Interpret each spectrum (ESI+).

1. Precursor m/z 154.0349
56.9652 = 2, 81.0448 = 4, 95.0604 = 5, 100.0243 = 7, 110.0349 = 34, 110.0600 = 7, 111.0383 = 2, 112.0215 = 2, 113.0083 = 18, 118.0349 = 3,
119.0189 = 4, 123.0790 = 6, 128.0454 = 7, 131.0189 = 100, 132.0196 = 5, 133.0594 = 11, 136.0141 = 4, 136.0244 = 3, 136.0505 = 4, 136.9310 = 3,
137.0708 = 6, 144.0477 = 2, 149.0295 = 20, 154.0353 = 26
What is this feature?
Low-mass fragments fit 110.0349 C4H4N3O+. Retention time: 0.3 min.

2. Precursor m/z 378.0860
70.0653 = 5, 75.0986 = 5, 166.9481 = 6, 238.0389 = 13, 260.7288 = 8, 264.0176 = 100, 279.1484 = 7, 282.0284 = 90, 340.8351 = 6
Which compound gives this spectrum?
Low-mass fragments fit 70.0653 C4H8N+. Tentative formulas, best first: C14H20NO9S+ (67% of fragment height). Retention time: 1.8 min.

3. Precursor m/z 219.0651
72.0811 = 2, 79.0543 = 2 C6H7+, 81.0699 = 5, 91.0542 = 2 C7H7+, 93.0699 = 4, 95.0855 = 2, 105.0699 = 4 C8H9+, 107.0489 = 1 C7H7O+, 117.0701 = 2 C9H9+, 119.0860 = 2 C9H11+,
121.0647 = 6 C8H9O+, 131.0858 = 9 C10H11+, 135.0808 = 1 C9H11O+, 145.1011 = 7, 149.0601 = 14 C9H9O2+, 159.0805 = 2, 159.1168 = 7, 163.0752 = 4 C10H11O2+, 173.1324 = 15, 174.0674 = 2 C11H10O2+•,
177.0549 = 12 C10H9O3+, 183.1167 = 2, 189.0912 = 8, 191.0700 = 15 C11H11O3+, 201.0909 = 4, 201.1267 = 2, 201.1630 = 1, 219.0653 = 100 precursor
Identity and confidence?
Best ion formula, uncertain: C12H11O4+. A better scan would help confirm this. Confidence 0.79. Retention time: 3.5 min.
Chance of each structure: 4-methoxy-6,7-dihydrofuro[3,2-h]chromen-8-one, COc1cc2c(c3occc13)OC(=O)CC2 as [M+H]+: 0.09; Radicinin, CC=Cc1cc2c(c(=O)o1)C(=O)C(O)C(C)O2 as [M+H-H2O]+: 0.06; 3,4,6,7-tetrahydropyrano[3,2-g]chromene-2,8-dione, O=C1CCc2cc3c(cc2O1)OC(=O)CC3 as [M+H]+: 0.04; 2-(7-methoxy-2-oxochromen-4-yl)acetaldehyde, COc1ccc2c(CC=O)cc(=O)oc2c1 as [M+H]+: 0.03; 4,6-dihydropyrano[3,2-g]chromene-3,7-dione, O=C1COc2cc3c(cc2C1)CC(=O)CO3 as [M+H]+: 0.03; something else: 0.75

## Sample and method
Source: Mus musculus
Mass spectrometer: Q Exactive
Preparation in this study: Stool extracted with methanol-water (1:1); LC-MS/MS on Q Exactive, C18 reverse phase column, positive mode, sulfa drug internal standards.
Material: stool
Treatment: BBS (control)
Latitude and longitude as deposited: 42.06 N, 87.67 W
Extract: methanol-water (1:1)
Sleep: sleep deprivation
Time: pre sleep deprivation
Strain: C57BL/6N
Method: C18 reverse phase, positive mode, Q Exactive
Dataset: ONR Primary - Stool
Accession: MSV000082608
